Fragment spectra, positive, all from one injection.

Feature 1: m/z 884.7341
data = [(369.3504, 100, "C27H45+"), (547.4695, 22, "C35H63O4+"), (573.4863, 16, "C37H65O4+"), (587.4637, 19, "C37H63O5+"), (679.5654, 16, "C45H75O4+"), (696.5933, 21, "C45H78NO4+"), (780.5507, 66), (780.6826, 79, "C51H90NO4+"), (849.6976, 64, "C55H93O6+ loss of H2O + NH3"), (867.7047, 38, "C55H95O7+ loss of NH3")]
ID: Ion formula probably C55H98NO7+. Likely class: Glycerolipids. A better scan would help confirm this. Retention 8.9 min.

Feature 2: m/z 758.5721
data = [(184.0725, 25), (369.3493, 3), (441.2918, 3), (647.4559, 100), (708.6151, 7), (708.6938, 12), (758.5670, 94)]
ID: The ion is C42H81NO8P+. A better scan would help confirm this. Retention 9.0 min.

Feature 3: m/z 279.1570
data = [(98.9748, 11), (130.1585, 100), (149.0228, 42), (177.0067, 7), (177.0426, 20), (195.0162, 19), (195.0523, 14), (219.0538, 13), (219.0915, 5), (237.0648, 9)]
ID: Ion formula probably C16H23O4+. Much of the strong signal is not assigned to this ion. Retention 11.2 min.

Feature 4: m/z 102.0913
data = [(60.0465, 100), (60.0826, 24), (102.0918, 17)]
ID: Ion formula probably C5H12NO+. Much of the strong signal is not assigned to this ion. Retention 18.7 min.

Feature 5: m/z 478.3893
data = [(88.1127, 62, "C5H14N+"), (149.0229, 100, "C8H5O3+"), (167.0338, 10, "C8H7O4+"), (191.0711, 2), (209.0800, 2), (279.1581, 8, "C16H23O4+"), (391.2812, 16, "C24H39O4+ loss of C5H13N"), (478.3860, 7, "precursor")]
ID: Ion formula probably C29H52NO4+. Retention 9.0 min.

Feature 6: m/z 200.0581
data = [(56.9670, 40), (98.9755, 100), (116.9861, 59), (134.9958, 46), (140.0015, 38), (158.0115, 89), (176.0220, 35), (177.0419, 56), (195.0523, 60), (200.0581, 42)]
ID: Reads as calcium adduct ion (CaC7H14NO3+). Retention 18.0 min.

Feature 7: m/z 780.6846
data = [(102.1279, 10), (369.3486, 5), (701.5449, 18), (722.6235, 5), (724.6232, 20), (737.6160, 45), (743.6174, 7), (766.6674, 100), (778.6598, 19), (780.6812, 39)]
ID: Precursor loses C4H8 to 724.6232. By mass alone: 102.1279 C6H16N+. Retention 9.1 min.

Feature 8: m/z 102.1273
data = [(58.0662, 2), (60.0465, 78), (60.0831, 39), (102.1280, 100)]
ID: Ion formula probably C6H16N+. Retention 9.0 min.

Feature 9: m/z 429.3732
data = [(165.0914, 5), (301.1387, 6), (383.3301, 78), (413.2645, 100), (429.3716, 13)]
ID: Ion formula probably C29H49O2+. A better scan would help confirm this. Much of the strong signal is not assigned to this ion. Retention 9.6 min.

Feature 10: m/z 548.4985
data = [(149.0593, 46, "C9H9O2+"), (163.1100, 9), (167.0692, 15, "C9H11O3+"), (219.1718, 5), (419.3506, 80, "C27H47O3+"), (468.3831, 5), (475.4132, 100, "C31H55O3+ loss of C4H11N"), (531.4073, 8), (531.4745, 14, "C35H63O3+ loss of NH3"), (548.5017, 73, "precursor")]
ID: [M+NH4]+ of C35H62O3; probably Irganox 1076, CCCCCCCCCCCCCCCCCCOC(=O)CCc1cc(C(C)(C)C)c(O)c(C(C)(C)C)c1 or a near isomer. Likely class: Fatty Acyls. Retention 14.8 min.
Possible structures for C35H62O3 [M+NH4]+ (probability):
- Irganox 1076, CCCCCCCCCCCCCCCCCCOC(=O)CCc1cc(C(C)(C)C)c(O)c(C(C)(C)C)c1 (0.77)
- octadecyl 3-(2,3-ditert-butyl-4-hydroxyphenyl)propanoate, CCCCCCCCCCCCCCCCCCOC(=O)CCc1ccc(O)c(C(C)(C)C)c1C(C)(C)C (0.03)
- not listed (0.20)

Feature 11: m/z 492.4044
data = [(60.0828, 2), (102.1282, 100, "C6H16N+"), (149.0226, 8, "C8H5O3+"), (167.0686, 3), (279.1568, 3), (391.2808, 9, "C24H39O4+"), (431.3561, 21), (492.4010, 13, "precursor")]
ID: Ion formula probably C30H54NO4+. A better scan would help confirm this. Retention 11.3 min.

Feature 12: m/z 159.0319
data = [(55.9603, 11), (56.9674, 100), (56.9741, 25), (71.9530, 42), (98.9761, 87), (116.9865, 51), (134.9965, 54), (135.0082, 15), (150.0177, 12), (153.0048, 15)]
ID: Reads as inorganic or metal-containing ion. Retention 18.0 min.

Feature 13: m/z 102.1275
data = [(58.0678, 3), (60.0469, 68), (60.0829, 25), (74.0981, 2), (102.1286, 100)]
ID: Ion formula probably C6H16N+. Retention 11.3 min.

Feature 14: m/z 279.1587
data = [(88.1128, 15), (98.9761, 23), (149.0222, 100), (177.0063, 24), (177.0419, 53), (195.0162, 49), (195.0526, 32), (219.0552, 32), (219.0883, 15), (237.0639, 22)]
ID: Ion C16H23O4+, likely [M+H]+ of C16H22O4; structure open. Much of the strong signal is not assigned to this ion. Retention 11.4 min.

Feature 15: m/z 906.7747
data = [(491.3698, 7, "C30H51O5+"), (577.5172, 19, "C37H69O4+"), (589.4811, 15, "C37H65O5+"), (615.4966, 24), (747.6107, 14, "C46H83O7+"), (766.6677, 9), (851.7097, 43), (871.7355, 25, "C55H99O7+ loss of H2O + NH3"), (886.7398, 22), (906.7702, 100, "precursor")]
ID: The ion is C55H104NO8+. Likely class: Glycerolipids. Retention 8.8 min.

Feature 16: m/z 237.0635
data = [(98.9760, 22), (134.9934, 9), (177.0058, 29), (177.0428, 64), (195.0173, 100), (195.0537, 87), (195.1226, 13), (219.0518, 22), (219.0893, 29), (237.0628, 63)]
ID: Reads as metal adduct ion. Retention 18.1 min.

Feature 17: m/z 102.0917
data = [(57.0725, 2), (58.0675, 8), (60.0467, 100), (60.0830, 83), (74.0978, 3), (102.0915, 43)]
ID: Ion formula probably C5H12NO+. Retention 17.1 min.

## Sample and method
Run type: pooled QC
Title: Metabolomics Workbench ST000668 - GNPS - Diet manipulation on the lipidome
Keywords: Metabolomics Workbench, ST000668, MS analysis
